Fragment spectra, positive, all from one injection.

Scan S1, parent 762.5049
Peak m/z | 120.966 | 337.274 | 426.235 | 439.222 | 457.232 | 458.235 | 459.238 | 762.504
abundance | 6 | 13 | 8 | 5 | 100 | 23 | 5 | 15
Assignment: Ion C41H74NNaO8P+, likely [M+Na]+ of C41H74NO8P; structure open. Likely class: Glycerophospholipids. RT 540 s.
Structure candidates for C41H74NO8P [M+Na]+, most likely first: LNAPE 18:2/N-18:2, CCCCCC=CCC=CCCCCCCCC(=O)NCCOP(=O)(O)OCC(O)COC(=O)CCCCCCCC=CCC=CCCCCC, p=30%; other, p=70%
Peak formulas, by exact mass: 762.504: C41H74NNaO8P+ (precursor); 337.274: C21H37O3+

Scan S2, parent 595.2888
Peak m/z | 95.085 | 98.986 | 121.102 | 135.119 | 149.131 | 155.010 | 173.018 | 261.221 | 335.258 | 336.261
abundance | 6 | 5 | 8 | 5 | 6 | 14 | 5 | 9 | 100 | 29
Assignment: Likely the lipid LPI 18:3 (C27H47O12P, [M+H]+). RT 376 s.
Peak formulas, by exact mass: 335.258: C21H35O3+; 261.221: C18H29O+; 155.010: C3H8O5P+; 149.131: C11H17+; 121.102: C9H13+; 95.085: C7H11+

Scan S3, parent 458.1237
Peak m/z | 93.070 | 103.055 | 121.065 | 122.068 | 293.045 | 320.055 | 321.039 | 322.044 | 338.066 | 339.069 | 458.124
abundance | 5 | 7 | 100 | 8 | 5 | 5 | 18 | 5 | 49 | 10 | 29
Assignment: Formula candidates: C18H24N3O9S+ (100% of fragment height). RT 258 s.

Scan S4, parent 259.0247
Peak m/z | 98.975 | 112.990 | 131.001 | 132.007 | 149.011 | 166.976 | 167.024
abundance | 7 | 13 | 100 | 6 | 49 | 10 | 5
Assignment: Likely metal adduct ion. RT 278 s.

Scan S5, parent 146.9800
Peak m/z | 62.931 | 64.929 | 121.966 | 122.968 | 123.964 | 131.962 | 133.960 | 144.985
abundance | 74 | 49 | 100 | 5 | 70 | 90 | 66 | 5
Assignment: Likely inorganic or metal-containing ion. RT 523 s.

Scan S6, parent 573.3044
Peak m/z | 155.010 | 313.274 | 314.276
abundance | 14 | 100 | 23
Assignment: Likely the lipid LPI 16:0 (C25H49O12P, [M+H]+). RT 404 s.
Peak formulas, by exact mass: 313.274: C19H37O3+; 155.010: C3H8O5P+

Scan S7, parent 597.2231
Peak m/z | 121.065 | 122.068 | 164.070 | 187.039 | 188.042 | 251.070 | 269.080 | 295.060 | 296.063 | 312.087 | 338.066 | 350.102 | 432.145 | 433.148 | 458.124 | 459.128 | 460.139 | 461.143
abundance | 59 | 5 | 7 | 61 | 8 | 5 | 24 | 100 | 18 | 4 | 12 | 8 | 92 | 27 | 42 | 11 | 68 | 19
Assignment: [M+H]+ of C34H32N2O8; best candidate, uncertain: Cannabisin B, O=C(NCCc1ccc(O)cc1)C1=Cc2cc(O)c(O)cc2C(c2ccc(O)c(O)c2)C1C(=O)NCCc1ccc(O)cc1. RT 260 s.
Structure candidates for C34H32N2O8 [M+H]+, most likely first: Cannabisin B, O=C(NCCc1ccc(O)cc1)C1=Cc2cc(O)c(O)cc2C(c2ccc(O)c(O)c2)C1C(=O)NCCc1ccc(O)cc1, p=50%; O=C(C=C1c2ccc(O)c(O)c2C(c2ccc(O)c(O)c2)C1C(=O)NCCc1ccc(O)cc1)NCCc1ccc(O)cc1, p=5%; O=C(C=C1c2cc(O)c(O)cc2C(c2ccc(O)c(O)c2)C1C(=O)NCCc1ccc(O)cc1)NCCc1ccc(O)cc1, p=4%; O=C(NCCc1ccc(O)cc1)C1C(=Cc2ccc(O)c(O)c2)C(=O)N(CCc2ccc(O)cc2)C1c1ccc(O)c(O)c1, p=3%; other, p=38%
Peak formulas, by exact mass: 460.139: C26H22NO7+; 458.124: C26H20NO7+; 432.145: C25H22NO6+; 350.102: C20H16NO5+; 338.066: C18H12NO6+; 312.087: C17H14NO5+; 295.060: C17H11O5+; 269.080: C16H13O4+; 251.070: C16H11O3+; 187.039: C11H7O3+; 164.070: C9H10NO2+; 121.065: C8H9O+

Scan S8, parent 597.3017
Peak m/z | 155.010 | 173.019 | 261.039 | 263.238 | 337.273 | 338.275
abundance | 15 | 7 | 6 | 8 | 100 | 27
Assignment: Tentatively the lipid LPI 18:2 (C27H49O12P, [M+H]+). RT 393 s.
Peak formulas, by exact mass: 337.273: C21H37O3+; 263.238: C18H31O+; 261.039: C13H9O6+; 155.010: C3H8O5P+

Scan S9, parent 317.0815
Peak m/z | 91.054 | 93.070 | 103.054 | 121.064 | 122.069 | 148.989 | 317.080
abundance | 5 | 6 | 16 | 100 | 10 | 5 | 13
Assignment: No confident match or formula. RT 259 s.

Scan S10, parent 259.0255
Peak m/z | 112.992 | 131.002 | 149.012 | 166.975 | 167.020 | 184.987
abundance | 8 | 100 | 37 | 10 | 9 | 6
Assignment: Likely metal adduct ion. RT 348 s.

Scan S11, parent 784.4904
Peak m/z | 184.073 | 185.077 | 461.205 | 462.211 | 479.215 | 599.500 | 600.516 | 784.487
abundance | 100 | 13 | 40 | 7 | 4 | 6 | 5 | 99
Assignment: Best ion formula, uncertain: C45H71NO8P+. The call may need more than this one scan. RT 546 s.
Peak formulas, by exact mass: 784.487: C45H71NO8P+ (precursor); 600.516: C42H66NO+; 599.500: C39H67O4+; 184.073: C5H15NO4P+

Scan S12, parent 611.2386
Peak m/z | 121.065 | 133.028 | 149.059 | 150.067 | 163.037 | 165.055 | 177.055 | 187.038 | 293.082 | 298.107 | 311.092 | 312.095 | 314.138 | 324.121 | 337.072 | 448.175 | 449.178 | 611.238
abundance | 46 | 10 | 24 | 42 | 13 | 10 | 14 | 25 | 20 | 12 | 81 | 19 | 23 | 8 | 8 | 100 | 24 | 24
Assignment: Tentatively COc1cc(C2Oc3ccc(C=CC(=O)NCCc4ccc(O)cc4)cc3OC2C(=O)NCCc2ccc(O)cc2)ccc1O or a related isomer (C35H34N2O8, [M+H]+). RT 315 s.
Structure candidates for C35H34N2O8 [M+H]+, most likely first: COc1cc(C2Oc3ccc(C=CC(=O)NCCc4ccc(O)cc4)cc3OC2C(=O)NCCc2ccc(O)cc2)ccc1O, p=40%; COc1cc(O)cc(C2Oc3ccc(C=CC(=O)NCCc4ccc(O)cc4)cc3OC2C(=O)NCCc2ccc(O)cc2)c1, p=16%; other, p=44%
Peak formulas, by exact mass: 611.238: C35H35N2O8+ (precursor); 448.175: C26H26NO6+; 337.072: C19H13O6+; 314.138: C18H20NO4+; 311.092: C18H15O5+; 298.107: C17H16NO4+; 293.082: C18H13O4+; 187.038: C11H7O3+; 177.055: C10H9O3+; 165.055: C9H9O3+; 150.067: C9H10O2+•; 149.059: C9H9O2+; 133.028: C8H5O2+; 121.065: C8H9O+

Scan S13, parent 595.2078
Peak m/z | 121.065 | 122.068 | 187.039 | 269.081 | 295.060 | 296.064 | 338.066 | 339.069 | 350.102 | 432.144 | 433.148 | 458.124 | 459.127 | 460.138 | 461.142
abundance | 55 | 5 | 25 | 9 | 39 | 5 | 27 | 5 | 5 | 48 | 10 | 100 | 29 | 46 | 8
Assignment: [M+H]+ of C34H30N2O8; best candidate, uncertain: Cannabisin A, O=C(NCCc1ccc(O)cc1)c1cc2cc(O)c(O)cc2c(-c2ccc(O)c(O)c2)c1C(=O)NCCc1ccc(O)cc1. RT 258 s.
Structure candidates for C34H30N2O8 [M+H]+, most likely first: Cannabisin A, O=C(NCCc1ccc(O)cc1)c1cc2cc(O)c(O)cc2c(-c2ccc(O)c(O)c2)c1C(=O)NCCc1ccc(O)cc1, p=53%; other, p=47%
Peak formulas, by exact mass: 460.138: C26H22NO7+; 458.124: C26H20NO7+; 432.144: C25H22NO6+; 350.102: C20H16NO5+; 338.066: C18H12NO6+; 295.060: C17H11O5+; 269.081: C16H13O4+; 187.039: C11H7O3+; 121.065: C8H9O+

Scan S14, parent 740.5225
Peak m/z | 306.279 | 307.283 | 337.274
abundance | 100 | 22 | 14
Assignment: Tentatively LNAPE 18:2/N-18:2, CCCCCC=CCC=CCCCCCCCC(=O)NCCOP(=O)(O)OCC(O)COC(=O)CCCCCCCC=CCC=CCCCCC or a related isomer (C41H74NO8P, [M+H]+). Likely class: Glycerophospholipids. RT 536 s.
Structure candidates for C41H74NO8P [M+H]+, most likely first: LNAPE 18:2/N-18:2, CCCCCC=CCC=CCCCCCCCC(=O)NCCOP(=O)(O)OCC(O)COC(=O)CCCCCCCC=CCC=CCCCCC, p=66%; other, p=34%
Peak formulas, by exact mass: 337.274: C21H37O3+; 306.279: C20H36NO+

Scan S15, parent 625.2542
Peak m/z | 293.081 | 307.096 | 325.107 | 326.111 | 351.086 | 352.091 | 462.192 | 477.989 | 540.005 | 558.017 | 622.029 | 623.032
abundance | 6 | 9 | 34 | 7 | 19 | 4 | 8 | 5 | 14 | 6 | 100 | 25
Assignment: Ion formula C36H37N2O8+; adduct and structure open. Some main peaks are unassigned, so the spectrum may be mixed. RT 319 s.

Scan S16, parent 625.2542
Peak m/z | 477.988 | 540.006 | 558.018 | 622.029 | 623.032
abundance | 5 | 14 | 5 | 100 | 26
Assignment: Best ion formula, uncertain: C36H37N2O8+. Some main peaks are unassigned, so the spectrum may be mixed. RT 287 s.

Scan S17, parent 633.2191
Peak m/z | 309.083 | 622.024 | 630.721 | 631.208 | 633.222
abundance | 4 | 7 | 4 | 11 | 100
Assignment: Ion formula C35H34N2NaO8+; adduct and structure open. Another ion of the same compound would help confirm this. RT 272 s.

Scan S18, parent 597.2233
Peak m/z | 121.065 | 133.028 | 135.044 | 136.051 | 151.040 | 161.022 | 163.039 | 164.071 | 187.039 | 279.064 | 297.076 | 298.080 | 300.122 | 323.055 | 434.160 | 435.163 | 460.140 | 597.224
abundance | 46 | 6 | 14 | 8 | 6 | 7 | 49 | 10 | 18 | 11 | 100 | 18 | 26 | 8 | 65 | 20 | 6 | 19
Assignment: Formula candidates: C34H33N2O8+ (100% of fragment height). RT 302 s.

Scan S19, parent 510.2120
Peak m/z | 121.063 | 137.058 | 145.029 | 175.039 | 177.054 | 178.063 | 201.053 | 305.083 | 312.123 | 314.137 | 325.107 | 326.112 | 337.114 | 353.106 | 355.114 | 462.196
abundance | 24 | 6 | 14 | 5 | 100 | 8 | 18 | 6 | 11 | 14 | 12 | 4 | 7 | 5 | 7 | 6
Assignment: [M+H]+ of C28H31NO8, probably Erythro-canabisine H, COc1cc(C(O)C(CO)Oc2ccc(C=CC(=O)NCCc3ccc(O)cc3)cc2OC)ccc1O. Likely class: Lignan glycosides. RT 267 s.
Structure candidates for C28H31NO8 [M+H]+, most likely first: Erythro-canabisine H, COc1cc(C(O)C(CO)Oc2ccc(C=CC(=O)NCCc3ccc(O)cc3)cc2OC)ccc1O, p=74%; other, p=26%
Peak formulas, by exact mass: 325.107: C19H17O5+; 314.137: C15H22O7+•; 312.123: C18H18NO4+; 177.054: C10H9O3+ feruloyl acylium; 175.039: C10H7O3+

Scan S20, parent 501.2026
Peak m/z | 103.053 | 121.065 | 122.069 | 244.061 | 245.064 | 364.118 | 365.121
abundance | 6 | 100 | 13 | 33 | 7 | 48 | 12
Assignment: Best ion formula, uncertain: C29H29N2O6+. RT 278 s.
Peak formulas, by exact mass: 364.118: C21H18NO5+; 244.061: C13H10NO4+; 121.065: C8H9O+; 103.053: C8H7+

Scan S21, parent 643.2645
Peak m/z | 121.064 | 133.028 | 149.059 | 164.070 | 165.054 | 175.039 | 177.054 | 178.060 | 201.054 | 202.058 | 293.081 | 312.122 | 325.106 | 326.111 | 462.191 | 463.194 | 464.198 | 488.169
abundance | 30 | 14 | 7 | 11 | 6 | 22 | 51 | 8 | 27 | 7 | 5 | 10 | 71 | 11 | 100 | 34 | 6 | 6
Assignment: [M+H]+ of C36H38N2O9; best candidate, uncertain: Cannabisin E, COc1cc(C(O)C(Oc2ccc(C=CC(=O)NCCc3ccc(O)cc3)cc2OC)C(=O)NCCc2ccc(O)cc2)ccc1O. RT 291 s.
Structure candidates for C36H38N2O9 [M+H]+, most likely first: Cannabisin E, COc1cc(C(O)C(Oc2ccc(C=CC(=O)NCCc3ccc(O)cc3)cc2OC)C(=O)NCCc2ccc(O)cc2)ccc1O, p=58%; COc1cc(C=CC(=O)NCCc2ccc(O)cc2)cc(OC(C(=O)NCCc2ccc(O)cc2)C(O)c2ccc(O)c(OC)c2)c1, p=11%; other, p=31%
Peak formulas, by exact mass: 488.169: C28H26NO7+; 462.191: C27H28NO6+; 325.106: C19H17O5+; 312.122: C18H18NO4+; 293.081: C18H13O4+; 201.054: C12H9O3+; 177.054: C10H9O3+; 175.039: C10H7O3+; 165.054: C9H9O3+; 164.070: C9H10NO2+; 149.059: C9H9O2+; 133.028: C8H5O2+; 121.064: C8H9O+

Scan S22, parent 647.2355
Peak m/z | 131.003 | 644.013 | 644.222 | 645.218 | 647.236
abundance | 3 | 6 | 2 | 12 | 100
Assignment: Best ion formula, uncertain: C36H36N2NaO8+. Another ion of the same compound would help confirm this. RT 286 s.

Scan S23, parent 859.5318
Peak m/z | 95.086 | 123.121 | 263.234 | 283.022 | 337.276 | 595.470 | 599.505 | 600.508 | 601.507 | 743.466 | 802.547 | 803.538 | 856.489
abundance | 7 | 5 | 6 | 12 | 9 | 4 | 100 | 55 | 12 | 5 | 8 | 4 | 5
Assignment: Tentatively the lipid PI 36:4 (C45H79O13P, [M+H]+). RT 521 s.
Peak formulas, by exact mass: 600.508: C39H68O4+•; 599.505: C39H67O4+; 95.086: C7H11+

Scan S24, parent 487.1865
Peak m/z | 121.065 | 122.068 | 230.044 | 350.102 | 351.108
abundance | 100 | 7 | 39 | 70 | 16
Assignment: Best ion formula, uncertain: C28H27N2O6+. RT 262 s.
Structure candidates for C28H26N2O6 [M+H]+, most likely first: COc1ccc2cc(C3CC(=O)Oc4cc(C)n(CCc5ccc(O)cc5)c(=O)c43)c(=O)n(C)c2c1, p=16%; other, p=84%
Peak formulas, by exact mass: 350.102: C20H16NO5+; 230.044: C12H8NO4+; 121.065: C8H9O+

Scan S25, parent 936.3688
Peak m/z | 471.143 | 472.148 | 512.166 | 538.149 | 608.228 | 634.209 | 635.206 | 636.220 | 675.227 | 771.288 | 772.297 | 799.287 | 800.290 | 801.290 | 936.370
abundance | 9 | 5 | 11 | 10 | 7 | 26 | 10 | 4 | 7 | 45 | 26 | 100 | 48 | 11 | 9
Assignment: Ion C54H54N3O12+, likely [M+H]+ of C54H53N3O12; structure open. RT 327 s.
Structure candidates for C54H53N3O12 [M+H]+, most likely first: COc1cc(C=C(Oc2cc3c(cc2OC)C=C(C(=O)NCCc2ccc(O)cc2)C(C(=O)NCCc2ccc(O)cc2)C3c2ccc(O)c(OC)c2)C(=O)NCCc2ccc(O)cc2)ccc1O, p=44%; COc1cc(C2Oc3c(OC)cc(C=C(Oc4ccc(C=CC(=O)NCCc5ccc(O)cc5)cc4OC)C(=O)NCCc4ccc(O)cc4)cc3C2C(=O)NCCc2ccc(O)cc2)ccc1O, p=8%; other, p=48%
Peak formulas, by exact mass: 936.370: C54H54N3O12+ (precursor); 635.206: C41H31O7+; 608.228: C36H34NO8+; 538.149: C31H24NO8+; 472.148: C26H22N3O6+; 471.143: C28H23O7+

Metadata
Source given for the study: food metagenome
Mass spectrometer: maXis
Method: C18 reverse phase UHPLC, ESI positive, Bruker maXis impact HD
Setting: solid material, frozen
Material: Nutritional_drink_mix_or_meal_replacement_powder_NFS
Extract: ethanol-water (19:1)
Food category: food_source_plant
Data set: GFOP - Food - Beverage - Data set 1
Tags: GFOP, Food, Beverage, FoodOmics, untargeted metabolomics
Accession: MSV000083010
